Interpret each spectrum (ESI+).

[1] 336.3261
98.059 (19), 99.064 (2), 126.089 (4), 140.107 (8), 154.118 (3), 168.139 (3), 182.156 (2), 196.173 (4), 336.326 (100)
Fragments: 168.139 C10H18NO+, 140.107 C8H14NO+, 98.059 C5H8NO+. Tentatively the lipid FA 18:1 amide of pyrrolidine (C22H41NO, [M+H]+). Elutes at 9.5 min.

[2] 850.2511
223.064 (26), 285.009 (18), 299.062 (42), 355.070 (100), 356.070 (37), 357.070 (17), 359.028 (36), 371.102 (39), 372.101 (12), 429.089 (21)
Likely siloxane background ion. Elutes at 10.9 min.

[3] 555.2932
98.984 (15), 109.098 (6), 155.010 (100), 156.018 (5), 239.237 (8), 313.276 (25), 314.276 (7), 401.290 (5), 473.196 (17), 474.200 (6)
Main product ions: 401.290 C22H41O6+, 239.237 C16H31O+, 155.010 C3H8O5P+, 98.984 H4O4P+. Probably LPI 16:0, C25H49O12P, as [M+H-H2O]+. Elutes at 6.8 min.

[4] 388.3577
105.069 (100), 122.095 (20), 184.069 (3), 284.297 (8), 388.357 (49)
Peaks explained: 122.095 C8H12N+, 105.069 C8H9+. [M+H]+ of C26H45NO; a weak lead is N-(2-phenylethyl)octadecanamide, CCCCCCCCCCCCCCCCCC(=O)NCCc1ccccc1 or something close to it. This structure is predicted, not taken from a compound database. Likely class: Fatty Acyls. Elutes at 9.9 min.
Structure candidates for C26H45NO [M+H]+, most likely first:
N-(2-phenylethyl)octadecanamide, CCCCCCCCCCCCCCCCCC(=O)NCCc1ccccc1 (in silico), p=0.67
none of these, p=0.33

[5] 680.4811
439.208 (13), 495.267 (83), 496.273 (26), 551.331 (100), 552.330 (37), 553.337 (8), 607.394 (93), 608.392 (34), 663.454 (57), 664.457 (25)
Precursor loses NH3 to 663.454. Main product ions: 663.454 C42H64O4P+, 495.267 C30H40O4P+. Ion formula probably C42H67NO4P+. Elutes at 11.8 min.

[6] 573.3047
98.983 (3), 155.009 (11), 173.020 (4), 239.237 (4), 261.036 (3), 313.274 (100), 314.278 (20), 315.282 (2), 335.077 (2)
Assigned ions: 313.274 C19H37O3+, 239.237 C16H31O+, 173.020 C3H10O6P+, 155.009 C3H8O5P+. Probably LPI 16:0, C25H49O12P, as [M+H]+. Elutes at 6.8 min.

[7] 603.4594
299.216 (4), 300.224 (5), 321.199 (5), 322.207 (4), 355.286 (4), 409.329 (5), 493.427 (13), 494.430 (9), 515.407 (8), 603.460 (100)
Ion formula C35H64NaO6+; adduct and structure open. A better scan would help confirm this. Elutes at 11.8 min.

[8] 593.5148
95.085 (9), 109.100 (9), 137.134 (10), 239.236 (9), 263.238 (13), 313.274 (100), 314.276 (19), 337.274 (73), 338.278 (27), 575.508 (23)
Fragment formulas: 337.274 C21H37O3+, 313.274 C19H37O3+, 95.085 C7H11+. Ion formula probably C37H69O5+. Elutes at 10.6 min.

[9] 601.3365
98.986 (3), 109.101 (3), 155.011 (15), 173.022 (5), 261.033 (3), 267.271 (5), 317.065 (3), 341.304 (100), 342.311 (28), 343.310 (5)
Fragment formulas: 341.304 C21H41O3+, 155.011 C3H8O5P+. Probably LPI 18:0, C27H53O12P, as [M+H]+. Elutes at 7.4 min.

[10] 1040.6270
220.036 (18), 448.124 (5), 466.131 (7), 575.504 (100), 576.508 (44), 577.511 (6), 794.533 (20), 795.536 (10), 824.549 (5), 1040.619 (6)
Main product ions: 575.504 C37H67O4+, 220.036 C7H11NO5P+. C51H95NO18P+; most likely C51H94NO18P as [M+H]+. No structure assigned. Elutes at 10.4 min.

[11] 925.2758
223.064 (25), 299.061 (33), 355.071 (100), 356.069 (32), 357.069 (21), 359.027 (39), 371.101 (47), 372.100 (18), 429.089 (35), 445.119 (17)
Likely siloxane background ion. Elutes at 11.4 min.

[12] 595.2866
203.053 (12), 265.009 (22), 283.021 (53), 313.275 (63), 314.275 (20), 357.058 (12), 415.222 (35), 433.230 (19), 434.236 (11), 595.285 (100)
Precursor loses C6H10O5 to 433.230, C6H12O6 to 415.222. Tentatively the lipid LPI 16:0 (C25H49O12P, [M+Na]+). A better scan would help confirm this. Elutes at 6.8 min.

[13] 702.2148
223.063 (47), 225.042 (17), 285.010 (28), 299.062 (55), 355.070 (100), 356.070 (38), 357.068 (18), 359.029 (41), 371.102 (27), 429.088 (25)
Likely siloxane background ion. Elutes at 10.0 min.

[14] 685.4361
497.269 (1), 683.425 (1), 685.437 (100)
Ion formula C42H63NaO4P+; adduct and structure open. Another ion of the same compound would help confirm this. Elutes at 11.7 min.

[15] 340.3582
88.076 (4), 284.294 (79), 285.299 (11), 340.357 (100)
Precursor loses C4H8 to 284.294. Peaks explained: 284.294 C18H38NO+, 88.076 C4H10NO+. [M+H]+ of C22H45NO; a weak lead is N-butyloctadecanamide, CCCCCCCCCCCCCCCCCC(=O)NCCCC or something close to it. Elutes at 9.9 min.
Structure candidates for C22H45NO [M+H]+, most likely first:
N-butyloctadecanamide, CCCCCCCCCCCCCCCCCC(=O)NCCCC, p=0.13
none of these, p=0.87

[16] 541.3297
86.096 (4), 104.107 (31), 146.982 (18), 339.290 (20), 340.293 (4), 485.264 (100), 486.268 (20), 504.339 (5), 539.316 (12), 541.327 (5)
Precursor loses C4H8 to 485.264. Fragments with one fitting formula: 104.107 C5H14NO+. Elutes at 7.2 min.

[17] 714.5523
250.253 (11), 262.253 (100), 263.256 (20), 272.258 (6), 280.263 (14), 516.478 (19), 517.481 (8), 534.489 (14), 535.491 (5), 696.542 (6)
Precursor loses C6H12O6 to 534.489. Fragment formulas: 534.489 C34H64NO3+, 516.478 C34H62NO2+, 280.263 C18H34NO+, 262.253 C18H32N+. Tentatively the lipid HexCer 34:2;O3 (C40H75NO9, [M+H]+). Elutes at 10.0 min.

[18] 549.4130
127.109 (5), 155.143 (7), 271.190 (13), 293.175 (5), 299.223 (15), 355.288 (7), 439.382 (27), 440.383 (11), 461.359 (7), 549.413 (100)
Main product ions: 293.175 C17H25O4+, 271.190 C15H27O4+, 155.143 C10H19O+. Ion formula C31H58NaO6+; adduct and structure open. Elutes at 11.3 min.

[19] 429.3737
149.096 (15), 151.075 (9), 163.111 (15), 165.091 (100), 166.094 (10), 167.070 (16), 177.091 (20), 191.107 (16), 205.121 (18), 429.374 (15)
Peaks explained: 177.091 C11H13O2+, 165.091 C10H13O2+. Ion formula probably C29H49O2+. Elutes at 10.7 min.
Structure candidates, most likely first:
Cc1c(C)c2c(c(C)c1O)C=CC(C)(CCCC(C)CCCC(C)CCCC(C)C)O2 as [M+H]+, p=0.30
Tocopherylquinone, CC1=C(C)C(=O)C(CCC(C)(O)CCCC(C)CCCC(C)CCCC(C)C)=C(C)C1=O as [M+H-H2O]+, p=0.07
none of these, p=0.63

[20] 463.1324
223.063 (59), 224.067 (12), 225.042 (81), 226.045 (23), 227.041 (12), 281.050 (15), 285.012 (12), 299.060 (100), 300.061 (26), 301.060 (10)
No annotation. Elutes at 8.3 min.

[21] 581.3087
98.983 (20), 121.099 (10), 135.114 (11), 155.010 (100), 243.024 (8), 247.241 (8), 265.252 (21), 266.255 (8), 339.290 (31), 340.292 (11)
Peaks explained: 265.252 C18H33O+, 243.024 C6H12O8P+, 155.010 C3H8O5P+, 98.983 H4O4P+. Tentatively the lipid LPI 18:1 (C27H51O12P, [M+H-H2O]+). Elutes at 6.9 min.

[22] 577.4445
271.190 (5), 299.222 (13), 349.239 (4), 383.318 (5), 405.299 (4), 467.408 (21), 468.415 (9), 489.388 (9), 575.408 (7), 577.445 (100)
Fragments: 489.388 C29H54NaO4+, 299.222 C17H31O4+, 271.190 C15H27O4+. Ion formula probably C33H62NaO6+. Elutes at 11.8 min.

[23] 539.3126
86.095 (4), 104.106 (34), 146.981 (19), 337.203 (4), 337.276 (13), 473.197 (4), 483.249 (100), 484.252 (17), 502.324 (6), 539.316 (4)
Precursor loses C4H8 to 483.249. Fragments with one fitting formula: 104.106 C5H14NO+. Elutes at 6.8 min.

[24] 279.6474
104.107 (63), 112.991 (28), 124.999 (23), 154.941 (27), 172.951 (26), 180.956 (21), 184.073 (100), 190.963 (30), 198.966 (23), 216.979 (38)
Likely inorganic or metal-containing ion. A better scan would help confirm this. Elutes at 6.8 min.

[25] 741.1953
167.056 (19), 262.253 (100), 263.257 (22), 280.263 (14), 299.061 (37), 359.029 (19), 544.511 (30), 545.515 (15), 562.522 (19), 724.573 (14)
Likely siloxane background ion. Elutes at 10.5 min.

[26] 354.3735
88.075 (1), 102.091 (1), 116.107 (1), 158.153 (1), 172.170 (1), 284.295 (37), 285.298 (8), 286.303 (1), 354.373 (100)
C23H48NO+; most likely C23H47NO as [M+H]+. No structure assigned. Elutes at 10.1 min.
Structure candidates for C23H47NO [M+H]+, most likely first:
amylamine-C18:0, CCCCCCCCCCCCCCCCCC(=O)NCCCCC, p=0.30
N-(3-methylbutyl)octadecanamide, CCCCCCCCCCCCCCCCCC(=O)NCCC(C)C, p=0.14
CCCCCNC(=O)CCCCCCCCCCCCCCC(C)C (in silico), p=0.05
CCCCCCCCCCCCCCCCCC(=O)NCC(C)CC (in silico), p=0.04
none of these, p=0.47

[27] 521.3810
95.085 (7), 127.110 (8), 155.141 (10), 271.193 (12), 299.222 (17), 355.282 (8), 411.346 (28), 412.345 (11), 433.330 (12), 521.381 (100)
Ion formula probably C29H54NaO6+. A better scan would help confirm this. Elutes at 10.8 min.

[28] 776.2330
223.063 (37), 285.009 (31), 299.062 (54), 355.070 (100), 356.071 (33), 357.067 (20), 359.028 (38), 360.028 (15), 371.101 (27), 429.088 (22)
Likely siloxane background ion. Elutes at 10.5 min.

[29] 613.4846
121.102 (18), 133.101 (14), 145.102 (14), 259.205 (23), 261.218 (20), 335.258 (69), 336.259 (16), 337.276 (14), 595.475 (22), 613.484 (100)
Ion formula C39H65O5+; adduct and structure open. A better scan would help confirm this. Elutes at 9.6 min.

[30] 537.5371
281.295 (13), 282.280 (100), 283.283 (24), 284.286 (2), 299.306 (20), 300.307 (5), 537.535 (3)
Fragments: 299.306 C18H39N2O+, 282.280 C18H36NO+. [M+H]+ of C34H68N2O2; a weak lead is N-[2-(hexadecanoylamino)ethyl]hexadecanamide, CCCCCCCCCCCCCCCC(=O)NCCNC(=O)CCCCCCCCCCCCCCC or something close to it. Likely class: Fatty Acyls. Elutes at 12.0 min.
Structure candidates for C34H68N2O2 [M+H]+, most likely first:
N-[2-(hexadecanoylamino)ethyl]hexadecanamide, CCCCCCCCCCCCCCCC(=O)NCCNC(=O)CCCCCCCCCCCCCCC, p=0.68
none of these, p=0.32

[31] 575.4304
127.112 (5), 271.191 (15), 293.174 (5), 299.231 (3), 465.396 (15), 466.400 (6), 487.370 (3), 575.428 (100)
Ion formula C33H60NaO6+; adduct and structure open. A better scan would help confirm this. Elutes at 11.3 min.

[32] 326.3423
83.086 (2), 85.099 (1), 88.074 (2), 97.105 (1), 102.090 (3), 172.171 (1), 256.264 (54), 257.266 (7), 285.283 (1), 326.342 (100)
[M+H]+ of C21H43NO; a weak lead is amylamine-C16:0, CCCCCCCCCCCCCCCC(=O)NCCCCC or something close to it. A better scan would help confirm this. Elutes at 9.5 min.

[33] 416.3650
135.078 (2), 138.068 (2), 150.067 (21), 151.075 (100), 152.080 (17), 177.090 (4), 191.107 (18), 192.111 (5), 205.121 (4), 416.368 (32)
Tentative formulas, best first: C24H51NO2P+ 0.11. Elutes at 10.8 min.

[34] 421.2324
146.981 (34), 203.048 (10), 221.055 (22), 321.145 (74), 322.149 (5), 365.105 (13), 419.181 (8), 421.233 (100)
Fragments: 221.055 C6H15NaO5P+, 146.981 C2H5NaO4P+. C18H39NaO7P+; most likely C18H39O7P as [M+Na]+. No structure assigned. Elutes at 7.3 min.

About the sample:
Source given for the study: food metagenome
Instrument: maXis
Extract: ethanol
Material: food and beverage
Method: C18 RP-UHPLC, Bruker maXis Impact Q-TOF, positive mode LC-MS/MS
Title: Global Foodomics dataset 3500
